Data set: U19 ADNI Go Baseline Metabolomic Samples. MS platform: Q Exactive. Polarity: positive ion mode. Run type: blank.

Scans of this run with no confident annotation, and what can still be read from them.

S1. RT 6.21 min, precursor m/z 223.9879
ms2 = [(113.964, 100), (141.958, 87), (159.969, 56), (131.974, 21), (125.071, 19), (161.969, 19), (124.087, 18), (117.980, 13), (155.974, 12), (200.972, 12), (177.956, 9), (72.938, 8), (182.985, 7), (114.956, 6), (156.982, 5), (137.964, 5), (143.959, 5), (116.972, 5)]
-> Reads as inorganic or metal-containing ion.

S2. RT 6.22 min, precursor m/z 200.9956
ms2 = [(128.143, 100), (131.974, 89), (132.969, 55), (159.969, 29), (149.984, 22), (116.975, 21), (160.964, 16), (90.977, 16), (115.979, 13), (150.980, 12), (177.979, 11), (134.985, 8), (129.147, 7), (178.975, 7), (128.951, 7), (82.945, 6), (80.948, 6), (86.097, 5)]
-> Reads as inorganic or metal-containing ion.

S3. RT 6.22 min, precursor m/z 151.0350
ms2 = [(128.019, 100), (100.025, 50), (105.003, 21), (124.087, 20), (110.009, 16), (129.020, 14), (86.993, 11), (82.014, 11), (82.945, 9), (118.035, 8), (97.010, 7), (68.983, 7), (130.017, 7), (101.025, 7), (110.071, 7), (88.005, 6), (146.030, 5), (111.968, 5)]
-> Reads as magnesium adduct ion (MgC5H7N2O2+).

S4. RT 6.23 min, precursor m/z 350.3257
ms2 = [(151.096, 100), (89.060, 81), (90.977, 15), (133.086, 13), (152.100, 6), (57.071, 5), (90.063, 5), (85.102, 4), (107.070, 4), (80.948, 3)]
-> Tentatively 2-[2-(2-tridecoxyethoxy)ethoxy]ethanol, CCCCCCCCCCCCCOCCOCCOCCO or a related isomer (C19H40O4, [M+NH4]+). Class: Organooxygen compounds.
Candidates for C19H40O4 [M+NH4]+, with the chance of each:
- 2-[2-(2-tridecoxyethoxy)ethoxy]ethanol, CCCCCCCCCCCCCOCCOCCOCCO 50%
- 2-[2-(2-tridecan-2-yloxyethoxy)ethoxy]ethanol, CCCCCCCCCCCC(C)OCCOCCOCCO 9%
- not listed 41%
Annotated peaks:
- 57.071: C4H9+
- 151.096: C6H15O4+ (C13H29N lost)

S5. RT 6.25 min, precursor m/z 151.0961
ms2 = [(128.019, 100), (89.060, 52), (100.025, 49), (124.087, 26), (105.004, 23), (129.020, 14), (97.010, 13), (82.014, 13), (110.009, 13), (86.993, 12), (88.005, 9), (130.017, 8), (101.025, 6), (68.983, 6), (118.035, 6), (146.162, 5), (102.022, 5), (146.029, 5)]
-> The ion is C6H15O4+. Much of the strong signal is not assigned to this ion.

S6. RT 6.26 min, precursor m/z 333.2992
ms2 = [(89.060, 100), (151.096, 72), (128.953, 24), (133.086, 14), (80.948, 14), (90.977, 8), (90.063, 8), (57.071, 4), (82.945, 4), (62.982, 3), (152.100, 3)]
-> Likely 2-[2-(2-tridecoxyethoxy)ethoxy]ethanol, CCCCCCCCCCCCCOCCOCCOCCO or a close isomer (C19H40O4, [M+H]+). Class: Organooxygen compounds.
Candidates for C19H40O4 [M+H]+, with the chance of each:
- 2-[2-(2-tridecoxyethoxy)ethoxy]ethanol, CCCCCCCCCCCCCOCCOCCOCCO 70%
- not listed 30%
Annotated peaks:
- 57.071: C4H9+
- 151.096: C6H15O4+ (C13H26 lost)

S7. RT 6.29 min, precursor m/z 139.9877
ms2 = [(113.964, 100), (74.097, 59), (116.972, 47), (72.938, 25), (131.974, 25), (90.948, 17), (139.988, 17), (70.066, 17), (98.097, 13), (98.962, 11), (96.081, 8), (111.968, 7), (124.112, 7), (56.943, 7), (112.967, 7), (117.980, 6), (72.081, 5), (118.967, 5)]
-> Reads as inorganic or metal-containing ion. A better scan would help confirm this.

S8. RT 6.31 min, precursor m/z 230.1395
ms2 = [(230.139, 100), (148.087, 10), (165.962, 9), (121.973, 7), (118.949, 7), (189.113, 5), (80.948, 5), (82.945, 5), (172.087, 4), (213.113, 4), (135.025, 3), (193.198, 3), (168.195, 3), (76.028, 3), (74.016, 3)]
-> Ion formula probably C12H16N5+. A better scan would help confirm this.
